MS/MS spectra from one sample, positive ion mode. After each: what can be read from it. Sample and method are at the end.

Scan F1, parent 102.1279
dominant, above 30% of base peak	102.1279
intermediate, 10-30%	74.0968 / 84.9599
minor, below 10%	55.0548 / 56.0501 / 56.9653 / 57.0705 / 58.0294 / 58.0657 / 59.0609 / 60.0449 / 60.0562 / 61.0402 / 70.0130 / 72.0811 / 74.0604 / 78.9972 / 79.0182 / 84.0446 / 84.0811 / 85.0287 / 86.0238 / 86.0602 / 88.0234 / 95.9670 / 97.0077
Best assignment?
Likely formula C6H15N ([M+H]+, ion C6H16N+). tR 1.9 min.

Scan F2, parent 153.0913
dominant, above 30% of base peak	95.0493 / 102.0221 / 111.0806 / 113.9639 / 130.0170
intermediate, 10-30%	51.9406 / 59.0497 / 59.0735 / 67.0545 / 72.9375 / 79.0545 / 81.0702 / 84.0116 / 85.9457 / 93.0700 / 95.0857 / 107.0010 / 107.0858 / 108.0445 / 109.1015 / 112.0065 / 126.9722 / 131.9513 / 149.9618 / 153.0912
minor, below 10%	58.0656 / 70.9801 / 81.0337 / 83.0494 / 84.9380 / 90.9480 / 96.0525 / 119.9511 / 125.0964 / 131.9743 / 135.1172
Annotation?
Likely formula C9H12O2 ([M+H]+, ion C9H13O2+). Some main peaks are unassigned, so the spectrum may be mixed. tR 1.9 min.

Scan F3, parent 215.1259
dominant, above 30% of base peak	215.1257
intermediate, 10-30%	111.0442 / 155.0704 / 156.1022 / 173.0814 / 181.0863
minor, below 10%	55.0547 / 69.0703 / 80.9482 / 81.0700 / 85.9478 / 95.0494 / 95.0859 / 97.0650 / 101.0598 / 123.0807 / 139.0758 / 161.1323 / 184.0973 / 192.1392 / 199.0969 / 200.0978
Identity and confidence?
Composition C9H20NaO4+; not identified further. Another ion of the same compound would help confirm this. tR 2.0 min.

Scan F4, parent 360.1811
dominant, above 30% of base peak	105.0337 [C7H5O+] / 163.0756 [C10H11O2+]
intermediate, 10-30%	164.0789
minor, below 10%	106.0370
What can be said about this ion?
Tentatively Di(propylene glycol) dibenzoate, CC(COCC(C)OC(=O)c1ccccc1)OC(=O)c1ccccc1 (C20H22O5, [M+NH4]+). Class: Benzene and substituted derivatives. tR 2.0 min.
Ranked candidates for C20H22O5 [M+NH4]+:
Di(propylene glycol) dibenzoate, CC(COCC(C)OC(=O)c1ccccc1)OC(=O)c1ccccc1, p=0.63
2-(2-benzoyloxypropoxy)propyl benzoate, CC(COC(=O)c1ccccc1)OCC(C)OC(=O)c1ccccc1, p=0.14
2-(1-benzoyloxypropan-2-yloxy)propyl benzoate, CC(COC(=O)c1ccccc1)OC(C)COC(=O)c1ccccc1, p=0.06
3-(3-benzoyloxypropoxy)propyl benzoate, O=C(OCCCOCCCOC(=O)c1ccccc1)c1ccccc1, p=0.04
something else, p=0.13

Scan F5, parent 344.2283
dominant, above 30% of base peak	89.0599 [C4H9O2+] / 105.0337 [C7H5O+] / 133.0861 [C6H13O3+] / 163.0755 [C10H11O2+]
intermediate, 10-30%	164.0788 / 177.1126 [C8H17O4+] / 327.2011 [C14H31O8+]
minor, below 10%	87.0442 / 90.0632 / 106.0370 / 134.0895 / 149.0600 [C9H9O2+] / 221.1386 / 239.1492 / 283.1754
What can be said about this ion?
Likely heptaethylene glycol, OCCOCCOCCOCCOCCOCCOCCO (C14H30O8, [M+NH4]+). Class: Organooxygen compounds. tR 2.0 min.
Ranked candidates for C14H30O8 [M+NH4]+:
heptaethylene glycol, OCCOCCOCCOCCOCCOCCOCCO, p=0.88
something else, p=0.12

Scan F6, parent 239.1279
dominant, above 30% of base peak	59.0497 [C3H7O+] / 105.0337 [C7H5O+] / 149.0600 [C9H9O2+] / 163.0756 [C10H11O2+]
intermediate, 10-30%	60.0813 / 89.0598 [C4H9O2+] / 101.0599 [C5H9O2+] / 150.0634 / 164.0791 / 181.0498 [C9H9O4+]
minor, below 10%	57.0338 / 67.9470 / 73.0288 [C3H5O2+] / 73.0652 [C4H9O+] / 75.9041 / 76.0655 / 81.0701 [C6H9+] / 84.9600 / 90.9766 / 91.0545 [C7H7+] / 93.0700 [C7H9+] / 96.0718 / 97.0641 / 106.0372 / 109.0173 / 109.0650 [C7H9O+] / 117.0911 [C6H13O2+] / 133.0863 [C6H13O3+] / 137.0598 [C8H9O2+] / 216.9509 / 223.1546 / 228.9720 / 239.1257 [C13H19O4+ (precursor)]
Which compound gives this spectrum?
Ion formula probably C13H19O4+. tR 2.1 min.

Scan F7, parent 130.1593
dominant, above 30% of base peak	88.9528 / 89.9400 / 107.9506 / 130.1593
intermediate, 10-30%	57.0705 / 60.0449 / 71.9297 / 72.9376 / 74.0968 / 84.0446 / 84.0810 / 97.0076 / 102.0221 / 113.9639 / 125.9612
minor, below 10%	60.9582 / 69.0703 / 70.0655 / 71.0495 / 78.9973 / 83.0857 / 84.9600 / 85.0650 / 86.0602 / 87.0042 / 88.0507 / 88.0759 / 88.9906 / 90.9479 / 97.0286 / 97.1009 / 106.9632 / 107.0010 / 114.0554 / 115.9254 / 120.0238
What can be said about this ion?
Ion formula probably C8H20N+. A better scan would help confirm this. Some main peaks are unassigned, so the spectrum may be mixed. tR 2.1 min.

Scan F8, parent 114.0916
dominant, above 30% of base peak	114.0915 [C6H12NO+ (precursor)]
intermediate, 10-30%	72.0811 [C4H10N+] / 72.9375 / 96.0809 [C6H10N+]
minor, below 10%	55.0548 [C4H7+] / 55.9350 / 57.0341 [C3H5O+] / 58.0657 [C3H8N+] / 61.9770 / 67.0295 / 67.0546 [C5H7+] / 68.0499 [C4H6N+] / 69.0339 [C4H5O+] / 69.0451 / 69.0703 [C5H9+] / 70.0656 [C4H8N+] / 70.0672 / 71.0295 / 71.0495 [C4H7O+] / 72.0282 / 72.0447 [C3H6NO+] / 73.0651 [C4H9O+] / 79.0545 [C6H7+] / 85.0764 / 86.0602 [C4H8NO+] / 88.9684 / 90.9479 / 91.0575 / 96.0443 / 97.0287 / 97.0650 [C6H9O+] / 97.0843 / 99.1046
Annotation?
Likely formula C6H11NO ([M+H]+, ion C6H12NO+). tR 2.1 min.
Ranked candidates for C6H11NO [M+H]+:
Caprolactam, OC1=NCCCCC1, p=0.26
3-iminohexan-2-one, CCCC(=N)C(C)=O, p=0.05
something else, p=0.69

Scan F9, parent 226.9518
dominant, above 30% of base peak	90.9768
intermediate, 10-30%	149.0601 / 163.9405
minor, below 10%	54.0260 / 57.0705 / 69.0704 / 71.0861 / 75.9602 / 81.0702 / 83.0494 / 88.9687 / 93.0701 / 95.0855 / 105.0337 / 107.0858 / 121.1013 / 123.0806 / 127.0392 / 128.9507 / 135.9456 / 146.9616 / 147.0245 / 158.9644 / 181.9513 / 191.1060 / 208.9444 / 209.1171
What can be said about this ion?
Likely inorganic or metal-containing ion. tR 2.1 min.

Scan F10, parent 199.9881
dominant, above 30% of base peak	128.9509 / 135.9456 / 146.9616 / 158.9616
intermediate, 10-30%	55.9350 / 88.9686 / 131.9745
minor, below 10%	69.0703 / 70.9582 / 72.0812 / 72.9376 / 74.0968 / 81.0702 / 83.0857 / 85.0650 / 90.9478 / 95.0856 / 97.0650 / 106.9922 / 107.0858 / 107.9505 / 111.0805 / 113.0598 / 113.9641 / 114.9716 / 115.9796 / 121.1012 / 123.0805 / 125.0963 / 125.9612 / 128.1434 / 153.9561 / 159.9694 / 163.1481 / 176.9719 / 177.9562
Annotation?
Likely inorganic or metal-containing ion. tR 2.1 min.

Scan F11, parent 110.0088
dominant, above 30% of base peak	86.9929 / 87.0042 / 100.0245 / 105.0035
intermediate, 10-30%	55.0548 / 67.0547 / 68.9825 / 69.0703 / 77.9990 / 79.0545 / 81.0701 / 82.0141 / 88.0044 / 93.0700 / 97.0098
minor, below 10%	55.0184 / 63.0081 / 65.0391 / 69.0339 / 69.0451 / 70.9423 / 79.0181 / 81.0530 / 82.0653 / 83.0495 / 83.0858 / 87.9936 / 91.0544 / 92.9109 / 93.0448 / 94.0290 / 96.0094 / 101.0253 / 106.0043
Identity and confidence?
Reads as magnesium adduct ion (MgC3H4NO2+). tR 2.2 min.

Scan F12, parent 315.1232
dominant, above 30% of base peak	149.0600 [C9H9O2+]
intermediate, 10-30%	105.0337 [C7H5O+ benzoyl] / 150.0633
Identity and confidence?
Likely Diethylene glycol dibenzoate, O=C(OCCOCCOC(=O)c1ccccc1)c1ccccc1 (C18H18O5, [M+H]+). tR 2.2 min.
Ranked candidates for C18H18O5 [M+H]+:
Diethylene glycol dibenzoate, O=C(OCCOCCOC(=O)c1ccccc1)c1ccccc1, p=0.84
something else, p=0.16

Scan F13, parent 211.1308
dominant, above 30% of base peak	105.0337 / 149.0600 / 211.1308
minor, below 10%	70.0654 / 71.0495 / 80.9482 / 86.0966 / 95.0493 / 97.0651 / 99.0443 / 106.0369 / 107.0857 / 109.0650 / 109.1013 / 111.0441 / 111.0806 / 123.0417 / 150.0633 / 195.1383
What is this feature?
Ion formula probably C10H20NaO3+. A better scan would help confirm this. Some main peaks are unassigned, so the spectrum may be mixed. tR 2.3 min.

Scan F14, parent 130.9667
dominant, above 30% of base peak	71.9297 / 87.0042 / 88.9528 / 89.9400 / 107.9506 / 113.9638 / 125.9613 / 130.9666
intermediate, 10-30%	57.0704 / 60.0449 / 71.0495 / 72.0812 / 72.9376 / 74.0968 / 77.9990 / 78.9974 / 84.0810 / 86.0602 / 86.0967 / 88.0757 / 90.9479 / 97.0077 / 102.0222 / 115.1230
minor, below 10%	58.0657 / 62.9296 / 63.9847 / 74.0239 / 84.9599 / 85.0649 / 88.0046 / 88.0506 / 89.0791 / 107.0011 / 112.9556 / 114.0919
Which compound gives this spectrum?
Reads as iron adduct ion (FeC2H5NO2+). tR 2.3 min.

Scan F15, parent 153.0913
dominant, above 30% of base peak	93.0701 [C7H9+] / 102.0221 / 111.0443 [C6H7O2+] / 111.0807 [C7H11O+] / 113.9638 / 125.0600 [C7H9O2+] / 130.0171
intermediate, 10-30%	58.0657 / 59.0497 [C3H7O+] / 59.0735 / 67.0547 [C5H7+] / 69.0703 [C5H9+] / 72.9375 / 79.0545 [C6H7+] / 81.0337 [C5H5O+] / 81.0702 [C6H9+] / 83.0493 [C5H7O+] / 88.9904 / 93.0337 [C6H5O+] / 95.0494 [C6H7O+] / 95.0856 [C7H11+] / 97.0650 [C6H9O+] / 106.0044 / 107.0009 / 107.0858 [C8H11+] / 108.0444 / 109.0650 [C7H9O+] / 109.1015 [C8H13+] / 112.0063 / 125.0711 / 126.9723 / 131.9511 / 131.9744 / 149.9617 / 153.0914 [C9H13O2+ (precursor)]
minor, below 10%	84.0116
Annotation?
Likely formula C9H12O2 ([M+H]+, ion C9H13O2+). tR 2.3 min.

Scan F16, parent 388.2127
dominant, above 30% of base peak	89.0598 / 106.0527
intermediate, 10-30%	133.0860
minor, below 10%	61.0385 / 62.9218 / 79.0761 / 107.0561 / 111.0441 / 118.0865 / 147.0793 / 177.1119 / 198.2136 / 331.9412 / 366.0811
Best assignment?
By mass alone: 133.0860 C6H13O3+, 118.0865 C5H12NO2+, 111.0441 C6H7O2+, 89.0598 C4H9O2+. Possible markers: 133.0860 (polyethylene glycol unit), 89.0598 (polyethylene glycol unit). tR 2.3 min.

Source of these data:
Acquired on: Q Exactive
Sample metadata: run type: pooled QC; method: C18 positive mode DDA Q Exactive
Dataset: Maternal Infant Mouse Antibiotics
MassIVE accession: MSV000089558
